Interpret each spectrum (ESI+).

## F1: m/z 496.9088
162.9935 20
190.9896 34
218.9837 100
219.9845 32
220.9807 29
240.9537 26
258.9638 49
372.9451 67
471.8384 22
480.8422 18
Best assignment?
Reads as inorganic or metal-containing ion. Elutes at 0.6 min.

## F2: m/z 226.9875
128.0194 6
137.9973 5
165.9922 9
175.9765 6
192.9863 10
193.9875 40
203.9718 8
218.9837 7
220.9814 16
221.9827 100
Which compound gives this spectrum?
Reads as inorganic or metal-containing ion. Elutes at 0.6 min.

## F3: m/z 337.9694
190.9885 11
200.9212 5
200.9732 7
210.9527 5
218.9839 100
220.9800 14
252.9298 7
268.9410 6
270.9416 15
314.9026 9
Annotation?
Reads as inorganic or metal-containing ion. Elutes at 0.6 min.

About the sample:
Source given for the study: environmental samples
Mass spectrometer: Q Exactive HF
Preparation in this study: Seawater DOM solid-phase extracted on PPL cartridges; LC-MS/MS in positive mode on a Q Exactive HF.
Setting: ocean cast 12
Extract: PPL solid-phase extraction
Method: LC-MS/MS positive mode, Q Exactive HF
Material: seawater dissolved organic matter
Study: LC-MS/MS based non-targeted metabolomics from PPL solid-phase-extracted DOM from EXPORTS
